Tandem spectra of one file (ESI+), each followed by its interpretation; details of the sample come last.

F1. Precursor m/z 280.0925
280.094 25 C8H20NNaO6P+ (precursor)
272.976 10
255.044 9
222.025 11
221.019 100 C5H11NaO6P+ (loss of C3H9N)
220.987 10
219.124 10
215.942 10
197.138 9
171.017 9
167.014 14
158.096 9
150.072 14
104.108 52
Result: [M+Na]+ of C8H20NO6P; best candidate, uncertain: Glycero-3-phosphocholine, C[N+](C)(C)CCOP(=O)([O-])OCC(O)CO. (p = 0.56). Elutes at 18 s.
Candidates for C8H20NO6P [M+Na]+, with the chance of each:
- Glycero-3-phosphocholine, C[N+](C)(C)CCOP(=O)([O-])OCC(O)CO 56%
- none of these 44%

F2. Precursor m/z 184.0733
184.072 27 C5H15NO4P+ (precursor)
150.094 7
149.982 7
133.974 7
126.004 7
124.999 100 C2H6O4P+ (loss of C3H9N)
123.046 12
119.047 25
116.973 12
104.104 9
98.983 91 H4O4P+ (loss of C5H11N)
97.969 7
94.984 8
91.052 18
Result: Tentative composition C5H15NO4P+. (p = 0.88). Elutes at 19 s.

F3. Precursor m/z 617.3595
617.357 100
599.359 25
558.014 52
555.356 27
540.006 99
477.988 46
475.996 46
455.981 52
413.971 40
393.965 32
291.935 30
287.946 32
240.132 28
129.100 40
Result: Tentative composition C26H49N8O9+. This scan alone may not settle the call. Some main peaks are unassigned, so the spectrum may be mixed. Elutes at 190 s.

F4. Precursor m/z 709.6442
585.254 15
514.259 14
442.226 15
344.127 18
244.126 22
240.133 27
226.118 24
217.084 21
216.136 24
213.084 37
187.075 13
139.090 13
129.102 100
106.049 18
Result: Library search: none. Formula: undetermined. Small ions: 106.049 C3H8NO3+. Elutes at 241 s.

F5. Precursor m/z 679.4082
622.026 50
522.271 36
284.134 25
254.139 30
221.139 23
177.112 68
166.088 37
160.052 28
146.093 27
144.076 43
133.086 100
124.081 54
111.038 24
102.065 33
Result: Tentative composition C30H63O16+. This scan alone may not settle the call. Some main peaks are unassigned, so the spectrum may be mixed. Elutes at 378 s.

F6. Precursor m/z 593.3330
479.155 12
478.977 12
468.245 25 C26H34N3O5+
466.025 12
439.301 13
344.172 33
343.164 20 C19H23N2O4+
318.918 11
305.170 14 C13H25N2O6+
303.172 89
286.940 11
180.103 100
178.116 12
124.079 12
Result: C33H45N4O6+; most likely C33H44N4O6 as [M+H]+. No structure assigned. (p = 0.88). Elutes at 422 s.
Candidates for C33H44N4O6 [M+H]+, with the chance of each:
- Urobilinogen, CCC1=C(C)C(Cc2[nH]c(Cc3[nH]c(CC4NC(=O)C(C)=C4CC)c(C)c3CCC(=O)O)c(CCC(=O)O)c2C)NC1=O 46%
- CCC1=C(C)C(Cc2[nH]c(Cc3[nH]c(C=C4NC(=O)C(C)C4CC)c(C)c3CCC(=O)O)c(CCC(=O)O)c2C)NC1=O 3%
- CCC1=C(C)C(Cc2[nH]c(Cc3[nH]c(CC4NC(=O)C(CC)=C4C)c(C)c3CCC(=O)O)c(CCC(=O)O)c2C)NC1=O 3%
- none of these 48%

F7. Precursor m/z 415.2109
401.180 7
301.343 7
229.089 7
146.953 7
136.088 6
135.081 17 C9H11O+
120.089 13
119.084 100 C9H11+
117.064 7
111.983 7
111.048 6
107.082 9
105.071 7
54.988 9
Result: The ion is C24H31O6+. This scan alone may not settle the call. (p = 0.92). Elutes at 466 s.

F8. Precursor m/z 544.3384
431.064 7
421.943 7
393.938 8
393.275 7
374.262 8
337.276 9
296.235 8
244.881 8
230.024 8
185.073 11
184.073 100 C5H15NO4P+
174.070 7
125.003 9
104.107 15 C5H14NO+
Result: C28H51NO7P+; most likely C28H50NO7P as [M+H]+. No structure assigned. Class: Glycerophospholipids. (p = 0.74). Elutes at 503 s.

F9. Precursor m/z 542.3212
542.315 24 C26H50NNaO7P+ (precursor)
503.313 10
485.257 14
484.247 36
483.245 100 C23H41NaO7P+ (loss of C3H9N)
473.195 14
338.276 13
337.276 21
241.161 12
185.073 19
184.074 86
146.983 40
105.110 11
104.106 26 C5H14NO+
Result: Probably LPC 18:2, C26H50NO7P, as [M+Na]+. This ion alone may not settle the call. (p = 0.83). Elutes at 506 s.

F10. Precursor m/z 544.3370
544.338 18 C28H51NO7P+ (precursor)
542.310 6
527.332 6
526.324 6 C28H49NO6P+ (loss of H2O)
484.258 5
483.247 15
337.272 6 C21H37O3+
314.862 4
185.076 9
184.073 100 C5H15NO4P+
146.983 5 C4H4O4P+
125.001 9
104.107 18 C5H14NO+
Result: Tentatively the lipid LPC 20:4 (C28H50NO7P, [M+H]+). (p = 0.54). Elutes at 509 s.

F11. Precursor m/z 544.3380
544.341 16
526.323 6
484.248 5
483.247 13
185.076 8
184.073 100 C5H15NO4P+
146.982 6
124.998 6 C2H6O4P+
104.108 27 C5H14NO+
Result: C28H51NO7P+; most likely C28H50NO7P as [M+H]+. No structure assigned. This scan alone may not settle the call. (p = 0.75). Elutes at 510 s.

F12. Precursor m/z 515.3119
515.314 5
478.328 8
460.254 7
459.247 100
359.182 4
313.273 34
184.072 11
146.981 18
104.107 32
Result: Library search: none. Formula: undetermined. Losses from the precursor: C4H8 to 459.247. Small ions: 104.107 C5H14NO+. Possible markers: 104.107 (choline). Elutes at 519 s.

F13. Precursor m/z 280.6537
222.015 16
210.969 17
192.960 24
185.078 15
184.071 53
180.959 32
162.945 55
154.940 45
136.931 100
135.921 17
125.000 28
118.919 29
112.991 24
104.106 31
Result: Reads as inorganic or metal-containing ion. (p = 0.80). Elutes at 533 s.

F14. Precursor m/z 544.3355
544.332 9 C26H52NNaO7P+ (precursor)
487.268 10
486.266 38
485.262 100 C23H43NaO7P+ (loss of C3H9N)
475.211 7
340.291 6
339.290 28 C21H39O3+
262.090 5
212.180 5
184.072 19
176.993 8 C3H7NaO5P+
146.980 24
105.112 6
104.106 37 C5H14NO+
Result: C26H52NNaO7P+; most likely C26H52NO7P as [M+Na]+. No structure assigned. (p = 0.94). Elutes at 533 s.

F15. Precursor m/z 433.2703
425.028 13
372.828 8
327.225 8
321.008 9
218.880 8
195.040 9 C6H12O5P+
170.016 8
169.026 100 C4H10O5P+
149.011 8
135.116 10 C10H15+
123.118 12
121.100 7 C9H13+
113.000 65 CH6O4P+
91.052 8
Result: Tentative composition C22H42O6P+. (p = 0.77). Elutes at 582 s.
Candidates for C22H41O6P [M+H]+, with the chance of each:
- CCCCCCCCC=CCCCCCCCC(=O)OCC1COP(=O)(OC)O1 32%
- none of these 68%

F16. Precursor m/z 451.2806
340.290 31
339.289 100 C21H39O3+
265.252 7 C18H33O+
247.239 5
187.037 9
170.029 8
169.025 78 C4H10O5P+
135.116 11 C10H15+
123.114 7
121.103 5
112.999 70 CH6O4P+
107.085 5 C8H11+
95.084 5 C7H11+
94.987 7
Result: [M+H]+ of C22H43O7P; a weak lead is CCCCCCCCC=CCCCCCCCC(=O)OCC(O)COP(=O)(O)OC or something close to it. (p = 0.50). Elutes at 586 s.
Candidates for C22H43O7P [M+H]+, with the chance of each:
- CCCCCCCCC=CCCCCCCCC(=O)OCC(O)COP(=O)(O)OC 50%
- CCCCCCCCC=CCCCCCCCC(=O)OC(CO)COP(=O)(O)OC 8%
- none of these 42%

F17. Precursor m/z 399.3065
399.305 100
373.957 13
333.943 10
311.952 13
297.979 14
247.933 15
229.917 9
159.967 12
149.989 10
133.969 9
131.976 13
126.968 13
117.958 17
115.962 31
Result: Tentative composition C21H44NaO5+. This ion alone may not settle the call. Some main peaks are unassigned, so the spectrum may be mixed. Elutes at 601 s.

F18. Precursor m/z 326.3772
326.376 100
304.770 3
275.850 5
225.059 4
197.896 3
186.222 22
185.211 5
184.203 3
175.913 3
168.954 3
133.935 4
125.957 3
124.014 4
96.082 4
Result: [M]+ of C22H48N; a weak lead is Didecyl-dimethylammonium, CCCCCCCCCC[N+](C)(C)CCCCCCCCCC or something close to it. Elutes at 606 s.

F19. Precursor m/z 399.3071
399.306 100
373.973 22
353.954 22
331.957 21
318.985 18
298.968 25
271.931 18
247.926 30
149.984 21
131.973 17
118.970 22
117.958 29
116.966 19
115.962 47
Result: Tentative composition C21H44NaO5+. This ion alone may not settle the call. Some main peaks are unassigned, so the spectrum may be mixed. Elutes at 611 s.

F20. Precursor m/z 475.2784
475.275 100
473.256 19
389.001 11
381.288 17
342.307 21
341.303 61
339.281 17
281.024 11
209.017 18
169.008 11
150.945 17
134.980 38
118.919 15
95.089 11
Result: Tentative composition C22H45NaO7P+. Elutes at 619 s.

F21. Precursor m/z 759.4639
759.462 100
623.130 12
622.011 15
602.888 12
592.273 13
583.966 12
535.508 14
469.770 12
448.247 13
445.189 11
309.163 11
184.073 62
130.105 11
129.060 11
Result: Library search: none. Formula: undetermined. Elutes at 643 s.

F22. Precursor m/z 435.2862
417.203 8
403.712 8
343.195 9
325.249 10 C16H38O4P+
265.728 9
261.093 8
251.282 8
229.071 8
205.910 9
197.026 10
171.037 9
169.026 100 C4H10O5P+
137.009 9
112.999 83 CH6O4P+
Result: Tentative composition C22H44O6P+. (p = 0.56). Elutes at 686 s.
Candidates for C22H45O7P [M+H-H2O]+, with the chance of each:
- CCCCCCCCCCCCCCCCCC(=O)OCC(O)COP(=O)(O)OC 15%
- none of these 85%

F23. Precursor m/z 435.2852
371.228 10
350.093 12
337.199 16
306.217 10
305.234 11
304.808 10
290.963 10
249.091 10
169.026 100 C4H10O5P+
168.013 10
117.066 10
113.000 57 CH6O4P+
110.968 10
94.988 19 CH4O3P+
Result: Tentative composition C22H44O6P+. This scan alone may not settle the call. (p = 0.78). Elutes at 692 s.

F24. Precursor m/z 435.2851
339.286 9 C21H39O3+ (loss of CH5O3P)
332.219 9
313.211 9 C14H34O5P+
281.094 9
243.090 11
202.888 9
192.957 9
169.026 100 C4H10O5P+
153.024 10
123.114 9
112.999 47 CH6O4P+
96.091 9
95.089 10
94.991 10
Result: Tentative composition C22H44O6P+. This scan alone may not settle the call. (p = 0.78). Elutes at 696 s.

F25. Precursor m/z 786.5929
605.546 8 C39H73O4+
604.544 11
603.539 23
583.769 8
542.749 8
515.881 8
471.570 7
440.758 7
438.454 7
435.966 9
381.057 8
352.273 8
185.072 10
184.073 100 C5H15NO4P+
Result: Tentative composition C44H85NO8P+. (p = 0.88). Elutes at 720 s.

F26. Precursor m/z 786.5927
784.624 5
606.557 4
605.550 30 C39H73O4+
604.521 9
603.532 11 C39H71O4+
350.275 6
346.791 5
339.281 7
265.251 5 C18H33O+
185.072 7
184.073 100 C5H15NO4P+
Result: Tentative composition C44H85NO8P+. (p = 0.56). Elutes at 775 s.

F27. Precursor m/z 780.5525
721.476 10 C41H70O8P+ (loss of C3H9N)
641.602 7
598.535 7
598.498 7
597.488 12
339.294 6
206.050 6
184.073 100 C5H15NO4P+
184.007 6
183.897 6
181.103 6
146.981 12
98.998 8
62.935 6
Result: C44H79NO8P+; most likely C44H78NO8P as [M+H]+. No structure assigned. (p = 0.92). Elutes at 810 s.

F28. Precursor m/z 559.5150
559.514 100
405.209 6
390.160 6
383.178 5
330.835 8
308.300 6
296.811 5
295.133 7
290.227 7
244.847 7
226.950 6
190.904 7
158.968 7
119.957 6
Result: The ion is C34H68N2NaO2+. This ion alone may not settle the call. Elutes at 839 s.

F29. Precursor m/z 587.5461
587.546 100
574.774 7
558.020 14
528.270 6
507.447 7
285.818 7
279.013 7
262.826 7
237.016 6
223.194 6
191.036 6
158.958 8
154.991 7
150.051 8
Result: Tentative composition C36H72N2NaO2+. This ion alone may not settle the call. Elutes at 861 s.

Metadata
Species: Homo sapiens
MS platform: maXis
Preparation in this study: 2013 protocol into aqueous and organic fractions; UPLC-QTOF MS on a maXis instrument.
Sample metadata: material: gastrointestinal mucosal biopsy or stool; method: aqueous extract, maXis
Title: Human dataset
Keywords: Human, Gastrointestinal tract
